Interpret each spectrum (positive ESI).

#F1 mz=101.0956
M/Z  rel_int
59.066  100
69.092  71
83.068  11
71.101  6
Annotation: Composition C6H13O+; not identified further. This scan alone may not settle the call. Some main peaks are unassigned, so the spectrum may be mixed. Observed at 13.6 min.

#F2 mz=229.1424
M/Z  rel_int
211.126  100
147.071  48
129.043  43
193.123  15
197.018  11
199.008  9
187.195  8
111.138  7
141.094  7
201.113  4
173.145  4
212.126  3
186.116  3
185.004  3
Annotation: Tentative composition C12H21O4+. This scan alone may not settle the call. Some main peaks are unassigned, so the spectrum may be mixed. Observed at 13.7 min.

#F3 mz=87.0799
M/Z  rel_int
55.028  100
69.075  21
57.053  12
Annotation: Composition C5H11O+; not identified further. This scan alone may not settle the call. Some main peaks are unassigned, so the spectrum may be mixed. Observed at 13.6 min.

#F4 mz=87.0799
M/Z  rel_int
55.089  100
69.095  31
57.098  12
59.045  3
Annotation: Composition C5H11O+; not identified further. This scan alone may not settle the call. Some main peaks are unassigned, so the spectrum may be mixed. Observed at 13.8 min.

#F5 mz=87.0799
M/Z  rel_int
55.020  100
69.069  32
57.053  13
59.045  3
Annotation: Tentative composition C5H11O+. This scan alone may not settle the call. Some main peaks are unassigned, so the spectrum may be mixed. Observed at 13.7 min.

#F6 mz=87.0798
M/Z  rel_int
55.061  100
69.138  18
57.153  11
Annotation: Composition C5H11O+; not identified further. This scan alone may not settle the call. Some main peaks are unassigned, so the spectrum may be mixed. Observed at 13.5 min.

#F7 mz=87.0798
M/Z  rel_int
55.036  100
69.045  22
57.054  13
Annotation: Composition C5H11O+; not identified further. This scan alone may not settle the call. Some main peaks are unassigned, so the spectrum may be mixed. Observed at 13.6 min.

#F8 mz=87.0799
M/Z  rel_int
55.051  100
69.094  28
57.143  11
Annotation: Tentative composition C5H11O+. This scan alone may not settle the call. Some main peaks are unassigned, so the spectrum may be mixed. Observed at 13.7 min.

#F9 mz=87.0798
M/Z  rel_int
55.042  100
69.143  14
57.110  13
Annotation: Composition C5H11O+; not identified further. This scan alone may not settle the call. Some main peaks are unassigned, so the spectrum may be mixed. Observed at 13.5 min.

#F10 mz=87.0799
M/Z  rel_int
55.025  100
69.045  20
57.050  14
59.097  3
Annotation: Composition C5H11O+; not identified further. This scan alone may not settle the call. Some main peaks are unassigned, so the spectrum may be mixed. Observed at 13.6 min.

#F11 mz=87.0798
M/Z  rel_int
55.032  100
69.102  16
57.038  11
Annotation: Composition C5H11O+; not identified further. This scan alone may not settle the call. Some main peaks are unassigned, so the spectrum may be mixed. Observed at 13.5 min.

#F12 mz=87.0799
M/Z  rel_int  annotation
55.053  100  C4H7+ (CH4O lost)
69.155  29
57.057  14
Annotation: Ion C5H11O+, likely [M+H]+ of C5H10O; structure open. This scan alone may not settle the call. Observed at 13.7 min.
Possible structures for C5H10O [M+H]+ (probability): Isovaleraldehyde, CC(C)CC=O, p=0.14; 2-methylbutanal, CCC(C)C=O, p=0.07; 2-methyl-3-buten-2-ol, C=CC(C)(C)O, p=0.05; 2-penten-1-ol, CCC=CCO, p=0.03; not listed, p=0.71

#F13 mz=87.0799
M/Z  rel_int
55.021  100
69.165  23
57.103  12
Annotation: Tentative composition C5H11O+. This scan alone may not settle the call. Some main peaks are unassigned, so the spectrum may be mixed. Observed at 13.6 min.

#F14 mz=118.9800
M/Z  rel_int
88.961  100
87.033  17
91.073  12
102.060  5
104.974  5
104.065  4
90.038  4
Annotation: Reads as inorganic or metal-containing ion. This scan alone may not settle the call. Observed at 13.7 min.

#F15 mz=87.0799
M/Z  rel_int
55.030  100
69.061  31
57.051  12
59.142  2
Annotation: Composition C5H11O+; not identified further. This scan alone may not settle the call. Some main peaks are unassigned, so the spectrum may be mixed. Observed at 13.8 min.

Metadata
Instrument: LTQ Orbitrap Velos (Thermo Scientific)
Run type: pooled QC
Project: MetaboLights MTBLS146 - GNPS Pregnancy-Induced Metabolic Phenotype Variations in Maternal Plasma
